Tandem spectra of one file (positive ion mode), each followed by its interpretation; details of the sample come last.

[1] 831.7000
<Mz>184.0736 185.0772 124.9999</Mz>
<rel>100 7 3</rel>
<label>"C5H15NO4P+" "" ""</label>
Identity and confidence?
Likely formula C47H95N2O7P ([M+H]+, ion C47H96N2O7P+). (p = 0.85). Eluted at 1351 s.

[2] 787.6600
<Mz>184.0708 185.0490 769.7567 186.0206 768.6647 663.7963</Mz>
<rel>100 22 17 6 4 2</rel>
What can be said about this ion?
Tentative composition C45H90N2O6P+. The selected precursor is its M+2 isotope peak. Eluted at 1342 s.

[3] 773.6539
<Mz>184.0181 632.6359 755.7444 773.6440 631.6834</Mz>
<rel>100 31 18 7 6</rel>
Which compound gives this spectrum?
Tentative composition C44H90N2O6P+. This scan alone may not settle the call. Eluted at 1347 s.

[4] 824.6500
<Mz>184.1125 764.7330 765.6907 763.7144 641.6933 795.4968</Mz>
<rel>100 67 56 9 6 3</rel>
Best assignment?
Tentative composition C48H91NO7P+. This scan alone may not settle the call. Eluted at 1357 s.

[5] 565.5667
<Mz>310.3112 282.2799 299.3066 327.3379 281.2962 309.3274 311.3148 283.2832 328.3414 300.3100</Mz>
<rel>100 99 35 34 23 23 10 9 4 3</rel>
<label>"C20H40NO+" "C18H36NO+" "C18H39N2O+" "C20H43N2O+" "C18H37N2+" "C20H41N2+" "" "" "" ""</label>
What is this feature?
Likely N-[2-(hexadecanoylamino)ethyl]octadecanamide, CCCCCCCCCCCCCCCCCC(=O)NCCNC(=O)CCCCCCCCCCCCCCC or a close isomer (C36H72N2O2, [M+H]+). Class: Fatty Acyls. (p = 0.73). Eluted at 1369 s.
Possible structures for C36H72N2O2 [M+H]+ (probability): N-[2-(hexadecanoylamino)ethyl]octadecanamide, CCCCCCCCCCCCCCCCCC(=O)NCCNC(=O)CCCCCCCCCCCCCCC (73%); none of these (27%)

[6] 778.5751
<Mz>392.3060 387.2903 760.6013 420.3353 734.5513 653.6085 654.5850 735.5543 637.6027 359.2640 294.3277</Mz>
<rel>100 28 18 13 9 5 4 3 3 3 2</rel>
<label>"" "C25H39O3+" "" "" "C43H77NO6P+ (loss of C2H4O)" "" "C43H76NO3+" "" "" "" ""</label>
Identity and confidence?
Tentative composition C45H81NO7P+. (p = 0.73). Eluted at 1345 s.

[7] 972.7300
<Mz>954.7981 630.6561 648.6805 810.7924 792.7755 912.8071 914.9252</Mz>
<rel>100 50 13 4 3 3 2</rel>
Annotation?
Tentative composition C54H102NO13+. This scan alone may not settle the call. Some main peaks are unassigned, so the spectrum may be mixed. Eluted at 1380 s.

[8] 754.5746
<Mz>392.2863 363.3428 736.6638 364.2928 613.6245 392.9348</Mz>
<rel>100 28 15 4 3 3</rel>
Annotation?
Ion formula C43H81NO7P+; adduct and structure open. This scan alone may not settle the call. Eluted at 1346 s.

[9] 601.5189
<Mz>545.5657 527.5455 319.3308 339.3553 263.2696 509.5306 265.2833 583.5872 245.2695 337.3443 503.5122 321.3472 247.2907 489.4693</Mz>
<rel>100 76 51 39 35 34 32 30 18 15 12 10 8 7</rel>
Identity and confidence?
Tentative composition C39H69O4+. Eluted at 1349 s.

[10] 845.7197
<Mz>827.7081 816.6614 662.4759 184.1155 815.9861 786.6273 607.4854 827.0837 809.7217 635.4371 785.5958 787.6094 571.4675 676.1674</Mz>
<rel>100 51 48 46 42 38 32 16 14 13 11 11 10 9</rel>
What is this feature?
Tentatively the lipid HexCer 42:1;O3 (C48H93NO9, [M+NH4]+). Eluted at 1396 s.

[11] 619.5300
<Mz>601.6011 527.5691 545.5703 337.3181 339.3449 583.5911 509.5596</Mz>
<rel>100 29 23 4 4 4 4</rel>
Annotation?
Reads as inorganic or metal-containing ion. (p = 0.80). Eluted at 1352 s.

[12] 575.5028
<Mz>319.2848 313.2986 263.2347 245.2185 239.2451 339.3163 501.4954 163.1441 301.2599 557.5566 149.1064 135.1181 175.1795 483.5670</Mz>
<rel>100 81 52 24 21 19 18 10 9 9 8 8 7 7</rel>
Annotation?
Tentative composition C37H67O4+. Eluted at 1344 s.

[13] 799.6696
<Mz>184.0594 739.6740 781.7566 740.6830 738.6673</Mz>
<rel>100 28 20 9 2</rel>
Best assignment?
Tentative composition C46H92N2O6P+. This scan alone may not settle the call. Eluted at 1385 s.

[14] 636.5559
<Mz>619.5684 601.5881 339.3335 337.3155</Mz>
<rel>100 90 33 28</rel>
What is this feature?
Reads as inorganic or metal-containing ion. (p = 0.80). Eluted at 1349 s.

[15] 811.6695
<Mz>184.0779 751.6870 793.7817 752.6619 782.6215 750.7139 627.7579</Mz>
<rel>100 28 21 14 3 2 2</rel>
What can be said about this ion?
Tentative composition C47H92N2O6P+. This scan alone may not settle the call. Some main peaks are unassigned, so the spectrum may be mixed. Eluted at 1354 s.

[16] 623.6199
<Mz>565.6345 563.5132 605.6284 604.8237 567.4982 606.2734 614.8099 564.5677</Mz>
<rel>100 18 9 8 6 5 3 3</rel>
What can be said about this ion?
Reads as inorganic or metal-containing ion. This scan alone may not settle the call. (p = 0.78). Eluted at 1371 s.

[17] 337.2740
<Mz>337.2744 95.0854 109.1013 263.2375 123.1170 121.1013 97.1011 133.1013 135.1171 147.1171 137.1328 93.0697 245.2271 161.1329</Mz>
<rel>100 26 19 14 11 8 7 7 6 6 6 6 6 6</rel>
<label>"C21H37O3+ precursor" "C7H11+" "C8H13+" "C18H31O+ (loss of C3H6O2)" "C9H15+" "C9H13+" "C7H13+" "C10H13+" "C10H15+" "C11H15+" "C10H17+" "C7H9+" "C18H29+ (loss of C3H8O3)" "C12H17+"</label>
Which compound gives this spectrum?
Tentatively the lipid MG 18:2 (C21H38O4, [M+H-H2O]+). (p = 0.65). Eluted at 1354 s.

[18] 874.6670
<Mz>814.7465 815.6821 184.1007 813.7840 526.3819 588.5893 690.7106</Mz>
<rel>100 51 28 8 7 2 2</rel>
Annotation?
Tentative composition C52H93NO7P+. This scan alone may not settle the call. Eluted at 1374 s.

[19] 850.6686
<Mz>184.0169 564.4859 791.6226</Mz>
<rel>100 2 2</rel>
<label>"C7H7NO3P+" "" ""</label>
Annotation?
Probably PC 42:3, C50H94NO8P, as [M+H-H2O]+. (p = 0.72). Eluted at 1373 s.

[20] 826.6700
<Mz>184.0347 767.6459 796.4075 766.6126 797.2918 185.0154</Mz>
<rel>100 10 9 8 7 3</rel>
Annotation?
Tentative composition C48H93NO7P+. This scan alone may not settle the call. Some main peaks are unassigned, so the spectrum may be mixed. Eluted at 1385 s.

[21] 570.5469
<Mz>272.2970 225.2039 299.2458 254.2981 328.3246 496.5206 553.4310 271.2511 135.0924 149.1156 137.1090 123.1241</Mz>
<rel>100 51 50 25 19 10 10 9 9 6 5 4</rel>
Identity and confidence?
Tentative composition C35H72NO4+. This scan alone may not settle the call. Eluted at 1362 s.

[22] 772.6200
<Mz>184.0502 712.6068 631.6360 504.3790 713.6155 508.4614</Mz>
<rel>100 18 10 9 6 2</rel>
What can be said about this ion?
Tentative composition C44H87NO7P+. (p = 0.72). Eluted at 1362 s.

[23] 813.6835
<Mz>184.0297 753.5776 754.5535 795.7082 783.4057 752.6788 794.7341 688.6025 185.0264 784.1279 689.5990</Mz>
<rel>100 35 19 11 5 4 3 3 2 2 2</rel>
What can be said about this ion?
Tentative composition C47H94N2O6P+. This scan alone may not settle the call. Eluted at 1366 s.

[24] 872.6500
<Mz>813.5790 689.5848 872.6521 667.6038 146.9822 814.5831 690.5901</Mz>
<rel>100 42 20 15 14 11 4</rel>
<label>"C47H83NaO7P+ (loss of C3H9N)" "" "C50H92NNaO7P+ precursor" "C45H79O3+" "C2H5NaO4P+" "" ""</label>
Which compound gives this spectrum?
Likely formula C50H92NO7P ([M+Na]+, ion C50H92NNaO7P+). Class: Glycerophospholipids. (p = 0.97). Eluted at 1377 s.

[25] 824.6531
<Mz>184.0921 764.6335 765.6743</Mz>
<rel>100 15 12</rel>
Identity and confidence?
Tentative composition C48H91NO7P+. Some main peaks are unassigned, so the spectrum may be mixed. Eluted at 1379 s.

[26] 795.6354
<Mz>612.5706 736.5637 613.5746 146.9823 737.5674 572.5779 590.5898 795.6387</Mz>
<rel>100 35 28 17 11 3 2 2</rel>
<label>"" "C41H80NNaO6P+ (loss of C3H9N)" "" "C2H5NaO4P+" "" "" "" "C44H89N2NaO6P+ precursor"</label>
Identity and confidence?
Likely formula C44H89N2O6P ([M+Na]+, ion C44H89N2NaO6P+). Class: Sphingolipids. (p = 0.78). Eluted at 1361 s.

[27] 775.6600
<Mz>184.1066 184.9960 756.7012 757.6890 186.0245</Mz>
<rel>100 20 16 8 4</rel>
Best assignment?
Tentative composition C44H90N2O6P+. The selected precursor is its M+2 isotope peak. Eluted at 1359 s.

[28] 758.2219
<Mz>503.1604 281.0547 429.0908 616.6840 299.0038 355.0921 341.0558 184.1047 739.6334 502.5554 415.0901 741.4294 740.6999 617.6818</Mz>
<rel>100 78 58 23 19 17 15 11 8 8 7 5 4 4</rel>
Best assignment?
Reads as siloxane background ion. This scan alone may not settle the call. (p = 0.93). Eluted at 1367 s.

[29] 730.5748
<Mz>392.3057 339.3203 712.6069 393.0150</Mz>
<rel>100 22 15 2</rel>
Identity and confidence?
Tentative composition C41H81NO7P+. Class: Glycerophospholipids. (p = 0.72). Eluted at 1379 s.

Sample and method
Mass spectrometer: LTQ Velos ETD
Run type: pooled QC
Method: LC-MS/MS lipidomics positive mode
Dataset: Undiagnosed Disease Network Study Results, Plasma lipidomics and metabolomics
